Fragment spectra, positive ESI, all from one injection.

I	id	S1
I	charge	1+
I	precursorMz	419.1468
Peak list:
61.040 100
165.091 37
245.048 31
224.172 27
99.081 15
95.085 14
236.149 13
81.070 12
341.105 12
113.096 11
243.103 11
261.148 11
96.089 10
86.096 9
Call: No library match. Formula: undetermined. By mass alone: 165.091 C10H13O2+, 113.096 C7H13O+, 99.081 C6H11O+, 95.085 C7H11+, 86.096 C5H12N+, 81.070 C6H9+. RT = 3.7 min

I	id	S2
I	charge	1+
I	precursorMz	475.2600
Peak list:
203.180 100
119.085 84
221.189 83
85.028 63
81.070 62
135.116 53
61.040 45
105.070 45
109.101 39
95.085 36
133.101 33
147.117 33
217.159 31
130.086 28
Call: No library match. Formula: undetermined. By mass alone: 147.117 C11H15+, 135.116 C10H15+, 133.101 C10H13+, 130.086 C6H12NO2+, 119.085 C9H11+, 109.101 C8H13+, 105.070 C8H9+, 95.085 C7H11+, 85.028 C4H5O2+, 81.070 C6H9+. RT = 3.7 min

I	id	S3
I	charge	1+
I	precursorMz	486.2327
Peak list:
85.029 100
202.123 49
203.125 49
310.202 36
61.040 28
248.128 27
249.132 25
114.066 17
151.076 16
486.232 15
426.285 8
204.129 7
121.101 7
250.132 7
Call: Ion formula probably C23H36NO10+. This scan alone may not settle the call. Confidence 0.79. RT = 3.5 min.
Peaks:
85.029 C4H5O2+
121.101 C9H13+
151.076 C9H11O2+
202.123 C13H16NO+
248.128 C14H18NO3+
310.202 C17H28NO4+
486.232 C23H36NO10+ (precursor)

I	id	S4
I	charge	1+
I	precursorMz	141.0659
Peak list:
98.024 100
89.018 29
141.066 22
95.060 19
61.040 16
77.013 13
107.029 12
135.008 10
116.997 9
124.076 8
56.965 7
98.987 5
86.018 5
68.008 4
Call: C6H9N2O2+; most likely C6H8N2O2 as [M+H]+. No structure assigned. Confidence 0.73. RT = 3.4 min.
Peaks:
77.013 C4HN2+
95.060 C5H7N2+
98.024 C4H4NO2+
141.066 C6H9N2O2+ (precursor)

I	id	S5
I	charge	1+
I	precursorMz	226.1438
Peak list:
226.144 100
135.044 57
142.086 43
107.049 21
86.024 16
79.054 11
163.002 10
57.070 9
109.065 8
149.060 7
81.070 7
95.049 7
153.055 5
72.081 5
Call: The ion is C12H20NO3+. Confidence 0.99. RT = 3.4 min.
Peaks:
57.070 C4H9+
72.081 C4H10N+
79.054 C6H7+
81.070 C6H9+
86.024 C3H4NO2+
95.049 C6H7O+
107.049 C7H7O+
109.065 C7H9O+
142.086 C7H12NO2+
149.060 C9H9O2+
153.055 C8H9O3+
226.144 C12H20NO3+ (precursor)

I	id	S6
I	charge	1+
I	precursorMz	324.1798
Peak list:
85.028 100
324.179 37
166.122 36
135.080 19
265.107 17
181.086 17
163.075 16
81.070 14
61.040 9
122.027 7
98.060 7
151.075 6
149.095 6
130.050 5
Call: C17H26NO5+; most likely C17H25NO5 as [M+H]+. No structure assigned. Confidence 0.80. RT = 3.6 min.
Peaks:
81.070 C6H9+
85.028 C4H5O2+
98.060 C5H8NO+
130.050 C5H8NO3+
135.080 C9H11O+
149.095 C10H13O+
151.075 C9H11O2+
163.075 C10H11O2+
166.122 C10H16NO+
181.086 C10H13O3+
265.107 C14H17O5+
324.179 C17H26NO5+ (precursor)

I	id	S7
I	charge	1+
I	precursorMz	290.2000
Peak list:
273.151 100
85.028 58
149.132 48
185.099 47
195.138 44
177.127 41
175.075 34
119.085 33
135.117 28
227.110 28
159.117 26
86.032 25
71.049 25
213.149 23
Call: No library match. Formula: undetermined. By mass alone: 85.028 C4H5O2+, 71.049 C4H7O+. RT = 3.4 min

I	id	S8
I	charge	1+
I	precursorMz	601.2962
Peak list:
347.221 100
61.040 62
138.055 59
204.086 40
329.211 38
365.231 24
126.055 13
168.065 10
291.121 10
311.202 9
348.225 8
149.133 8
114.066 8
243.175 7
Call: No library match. Formula candidates: C28H45N2O12+ (94% of fragment height). By mass alone: 149.133 C11H17+, 138.055 C7H8NO2+, 126.055 C6H8NO2+, 114.066 C4H8N3O+. RT = 3.8 min

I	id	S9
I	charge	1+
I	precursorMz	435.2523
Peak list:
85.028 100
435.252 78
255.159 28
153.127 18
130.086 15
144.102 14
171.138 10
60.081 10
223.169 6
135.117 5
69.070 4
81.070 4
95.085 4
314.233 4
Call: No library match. Formula candidates: C20H39N2O6S+ (98% of fragment height). Top candidate: [M+H]+ of C20H38N2O6S. Assuming C20H39N2O6S+: fragment formulas: 255.159 C14H23O4+, 223.169 C14H23O2+, 171.138 C10H19O2+, 153.127 C10H17O+, 144.102 C7H14NO2+, 135.117 C10H15+, 130.086 C6H12NO2+, 85.028 C4H5O2+, 69.070 C5H9+, 60.081 C3H10N+. RT = 3.4 min

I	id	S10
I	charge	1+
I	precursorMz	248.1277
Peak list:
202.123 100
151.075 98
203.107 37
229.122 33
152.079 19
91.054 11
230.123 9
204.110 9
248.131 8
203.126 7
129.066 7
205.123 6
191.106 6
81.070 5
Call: Ion formula probably C14H18NO3+. Confidence 0.63. RT = 3.5 min.
Peaks:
81.070 C6H9+
91.054 C7H7+
151.075 C9H11O2+
191.106 C12H15O2+
202.123 C13H16NO+
203.107 C13H15O2+
205.123 C13H17O2+
248.131 C14H18NO3+ (precursor)

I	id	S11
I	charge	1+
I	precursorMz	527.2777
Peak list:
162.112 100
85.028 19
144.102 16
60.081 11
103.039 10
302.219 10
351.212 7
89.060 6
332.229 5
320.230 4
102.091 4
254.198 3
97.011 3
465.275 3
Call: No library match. Formula candidates: C26H43N2O7S+ (94% of fragment height). By mass alone: 162.112 C7H16NO3+, 144.102 C7H14NO2+, 103.039 C4H7O3+, 89.060 C4H9O2+, 85.028 C4H5O2+, 60.081 C3H10N+. Often a marker: 85.028 (the acylcarnitine marker); isomers are possible. RT = 3.8 min

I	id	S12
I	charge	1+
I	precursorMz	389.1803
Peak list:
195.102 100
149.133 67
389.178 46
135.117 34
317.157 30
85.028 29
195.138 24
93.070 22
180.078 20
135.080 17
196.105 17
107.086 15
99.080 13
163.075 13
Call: The ion is C18H29O9+. This scan alone may not settle the call. Confidence 0.97. RT = 3.3 min.
Peaks:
85.028 C4H5O2+
93.070 C7H9+
99.080 C6H11O+
107.086 C8H11+
135.080 C9H11O+
135.117 C10H15+
149.133 C11H17+
163.075 C10H11O2+
180.078 C10H12O3+•
195.102 C11H15O3+
195.138 C12H19O2+
389.178 C18H29O9+ (precursor)

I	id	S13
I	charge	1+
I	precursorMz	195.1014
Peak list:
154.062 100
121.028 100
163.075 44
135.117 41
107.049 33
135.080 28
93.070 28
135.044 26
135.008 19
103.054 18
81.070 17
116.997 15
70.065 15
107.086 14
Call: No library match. Formula: undetermined. Neutral losses: CH4O to 163.075, C2H4O2 to 135.080. By mass alone: 135.117 C10H15+, 135.080 C9H11O+, 107.086 C8H11+, 107.049 C7H7O+, 103.054 C8H7+, 93.070 C7H9+, 81.070 C6H9+, 70.065 C4H8N+. RT = 3.4 min

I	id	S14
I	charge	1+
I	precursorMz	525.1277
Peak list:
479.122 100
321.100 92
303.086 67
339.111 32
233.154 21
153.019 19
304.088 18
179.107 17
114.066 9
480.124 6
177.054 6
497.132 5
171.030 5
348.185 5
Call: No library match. Formula candidates: C29H21N2O8+ (85% of fragment height); C21H25N4O10S+ (91% of fragment height). Neutral losses: CH2O2 to 479.122. By mass alone: 114.066 C4H8N3O+. RT = 3.5 min

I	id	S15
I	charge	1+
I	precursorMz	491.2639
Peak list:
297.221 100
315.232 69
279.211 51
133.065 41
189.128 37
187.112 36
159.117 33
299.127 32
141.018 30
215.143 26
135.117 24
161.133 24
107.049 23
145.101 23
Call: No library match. Formula candidates: C27H39O8+ (96% of fragment height). Assuming C27H39O8+: peaks explained: 315.232 C21H31O2+, 299.127 C18H19O4+, 297.221 C21H29O+, 279.211 C21H27+, 215.143 C15H19O+, 189.128 C13H17O+, 187.112 C13H15O+, 161.133 C12H17+, 159.117 C12H15+, 145.101 C11H13+, 141.018 C6H5O4+, 135.117 C10H15+, 133.065 C9H9O+, 107.049 C7H7O+. Neutral losses: C6H8O6 to 315.232. RT = 3.5 min

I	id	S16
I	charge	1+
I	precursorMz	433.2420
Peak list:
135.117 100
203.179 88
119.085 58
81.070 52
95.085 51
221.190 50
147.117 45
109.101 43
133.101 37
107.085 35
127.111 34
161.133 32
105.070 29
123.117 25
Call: C21H37O9+; most likely C21H36O9 as [M+H]+. No structure assigned. Confidence 0.84. RT = 3.7 min.
Peaks:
81.070 C6H9+
95.085 C7H11+
105.070 C8H9+
107.085 C8H11+
109.101 C8H13+
119.085 C9H11+
123.117 C9H15+
127.111 C8H15O+
133.101 C10H13+
135.117 C10H15+
147.117 C11H15+
161.133 C12H17+
203.179 C15H23+
221.190 C15H25O+

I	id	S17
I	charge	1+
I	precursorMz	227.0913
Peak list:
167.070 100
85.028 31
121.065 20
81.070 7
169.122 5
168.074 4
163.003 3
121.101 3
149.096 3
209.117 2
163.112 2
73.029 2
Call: C11H15O5+; most likely C11H14O5 as [M+H]+. No structure assigned. Confidence 0.86. RT = 3.4 min.
Peaks:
81.070 C6H9+
85.028 C4H5O2+
121.065 C8H9O+
167.070 C9H11O3+

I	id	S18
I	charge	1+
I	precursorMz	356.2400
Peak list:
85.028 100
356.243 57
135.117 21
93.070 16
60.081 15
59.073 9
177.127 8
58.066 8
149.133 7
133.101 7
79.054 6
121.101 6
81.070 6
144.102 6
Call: Ion formula probably C19H34NO5+. Confidence 0.79. RT = 3.5 min.
Peaks:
58.066 C3H8N+
60.081 C3H10N+
79.054 C6H7+
81.070 C6H9+
85.028 C4H5O2+
93.070 C7H9+
121.101 C9H13+
133.101 C10H13+
135.117 C10H15+
144.102 C7H14NO2+
149.133 C11H17+
177.127 C12H17O+
356.243 C19H34NO5+ (precursor)

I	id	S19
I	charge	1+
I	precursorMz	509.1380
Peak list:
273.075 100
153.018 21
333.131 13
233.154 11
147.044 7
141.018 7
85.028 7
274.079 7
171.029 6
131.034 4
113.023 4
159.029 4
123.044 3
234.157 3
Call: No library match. Formula candidates: C22H25N2O12+ (98% of fragment height). By mass alone: 85.028 C4H5O2+. RT = 3.3 min

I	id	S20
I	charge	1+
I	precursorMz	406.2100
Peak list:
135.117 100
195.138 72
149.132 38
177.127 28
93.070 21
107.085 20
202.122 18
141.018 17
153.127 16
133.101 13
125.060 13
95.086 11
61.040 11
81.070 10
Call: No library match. Formula: undetermined. By mass alone: 153.127 C10H17O+, 149.132 C11H17+, 135.117 C10H15+, 133.101 C10H13+, 125.060 C7H9O2+, 107.085 C8H11+, 95.086 C7H11+, 93.070 C7H9+, 81.070 C6H9+. RT = 3.3 min

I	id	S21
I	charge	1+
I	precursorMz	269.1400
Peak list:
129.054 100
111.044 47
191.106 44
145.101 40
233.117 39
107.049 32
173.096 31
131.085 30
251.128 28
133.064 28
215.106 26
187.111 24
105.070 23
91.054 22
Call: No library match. Formula: undetermined. By mass alone: 145.101 C11H13+, 131.085 C10H11+, 107.049 C7H7O+, 105.070 C8H9+, 91.054 C7H7+. Often a marker: 91.054 (benzyl or tropylium); isomers are possible. RT = 3.7 min

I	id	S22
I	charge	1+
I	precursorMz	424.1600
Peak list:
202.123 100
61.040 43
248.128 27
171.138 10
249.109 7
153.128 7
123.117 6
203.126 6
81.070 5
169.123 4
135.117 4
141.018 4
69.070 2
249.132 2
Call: Ion formula probably C20H26NO9+. Confidence 0.79. RT = 3.5 min.
Peaks:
81.070 C6H9+
123.117 C9H15+
153.128 C10H17O+
169.123 C10H17O2+
171.138 C10H19O2+
202.123 C13H16NO+
248.128 C14H18NO3+

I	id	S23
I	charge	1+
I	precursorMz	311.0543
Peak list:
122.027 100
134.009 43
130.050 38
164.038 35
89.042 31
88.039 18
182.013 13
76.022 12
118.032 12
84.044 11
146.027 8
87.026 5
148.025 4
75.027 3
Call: Tentatively CSCCCNC(=S)SCC(NC(C)=O)C(=O)O (C10H18N2O3S3, [M+H]+). Confidence 0.64. RT = 3.4 min.
Peaks:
76.022 C2H6NS+
84.044 C4H6NO+
87.026 C4H7S+
88.039 C3H6NO2+
89.042 C4H9S+
118.032 C4H8NOS+
122.027 C3H8NO2S+
130.050 C5H8NO3+
134.009 C4H8NS2+
146.027 C5H8NO2S+
148.025 C5H10NS2+
164.038 C5H10NO3S+
182.013 C5H12NS3+
Chance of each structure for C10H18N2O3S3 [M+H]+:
CSCCCNC(=S)SCC(NC(C)=O)C(=O)O (0.64)
not listed (0.36)

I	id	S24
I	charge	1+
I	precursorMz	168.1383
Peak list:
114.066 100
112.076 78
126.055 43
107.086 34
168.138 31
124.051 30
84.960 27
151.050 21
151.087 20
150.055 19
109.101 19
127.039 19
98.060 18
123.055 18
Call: Ion formula probably C10H18NO+. RT = 3.6 min

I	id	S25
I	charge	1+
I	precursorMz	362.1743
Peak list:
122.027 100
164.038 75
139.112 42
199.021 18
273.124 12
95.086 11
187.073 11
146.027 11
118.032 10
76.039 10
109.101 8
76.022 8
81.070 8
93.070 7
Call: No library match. Formula candidates: C15H28N3O5S+ (89% of fragment height). By mass alone: 139.112 C9H15O+, 109.101 C8H13+, 95.086 C7H11+, 93.070 C7H9+, 81.070 C6H9+, 76.039 C2H6NO2+. RT = 3.4 min

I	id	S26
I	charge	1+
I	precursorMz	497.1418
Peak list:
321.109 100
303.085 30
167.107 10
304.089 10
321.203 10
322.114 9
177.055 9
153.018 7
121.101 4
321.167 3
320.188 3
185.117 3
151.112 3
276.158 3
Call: Ion formula probably C24H26NaO10+. Confidence 0.80. RT = 3.5 min.
Peaks:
153.018 C7H5O4+
167.107 C10H15O2+
177.055 C10H9O3+
321.109 C18H18NaO4+

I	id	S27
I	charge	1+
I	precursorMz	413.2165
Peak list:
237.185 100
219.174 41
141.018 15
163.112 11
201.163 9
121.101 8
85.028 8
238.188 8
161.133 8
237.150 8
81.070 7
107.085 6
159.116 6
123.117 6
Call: C21H33O8+; most likely C21H32O8 as [M+H]+. No structure assigned. Confidence 0.85. RT = 3.6 min.
Peaks:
81.070 C6H9+
85.028 C4H5O2+
107.085 C8H11+
121.101 C9H13+
123.117 C9H15+
141.018 C6H5O4+
159.116 C12H15+
161.133 C12H17+
163.112 C11H15O+
201.163 C15H21+
219.174 C15H23O+
237.185 C15H25O2+

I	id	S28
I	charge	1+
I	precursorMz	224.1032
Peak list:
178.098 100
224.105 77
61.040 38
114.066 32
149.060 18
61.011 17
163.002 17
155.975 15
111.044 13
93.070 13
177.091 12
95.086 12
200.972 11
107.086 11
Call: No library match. Formula candidates: C10H14N3O3+ (65% of fragment height). Top candidate: [M+H]+ of C10H13N3O3. Assuming C10H14N3O3+: peaks explained: 178.098 C9H12N3O+, 149.060 C9H9O2+, 114.066 C4H8N3O+, 111.044 C6H7O2+, 107.086 C8H11+, 95.086 C7H11+, 93.070 C7H9+. Neutral losses: CH2O2 to 178.098. RT = 3.4 min

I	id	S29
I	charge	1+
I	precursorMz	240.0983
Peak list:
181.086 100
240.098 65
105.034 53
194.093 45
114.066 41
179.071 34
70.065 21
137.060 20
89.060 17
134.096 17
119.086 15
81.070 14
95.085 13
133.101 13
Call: Ion formula probably C10H14N3O4+. This spectrum alone may not be enough to confirm it. Confidence 0.63. RT = 3.4 min.
Peaks:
70.065 C4H8N+
81.070 C6H9+
89.060 C4H9O2+
95.085 C7H11+
105.034 C7H5O+
114.066 C4H8N3O+
119.086 C9H11+
134.096 C9H12N+
137.060 C8H9O2+
194.093 C9H12N3O2+
240.098 C10H14N3O4+ (precursor)

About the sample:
Sample origin: Homo sapiens
Mass spectrometer: Q Exactive
Preparation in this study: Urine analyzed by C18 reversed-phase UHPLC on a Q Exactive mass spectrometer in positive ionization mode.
Material: urine
Clinical group: type 1 diabetes
Method: C18 RP-UHPLC positive mode, Q Exactive
Study: SEED Grants - - Urine
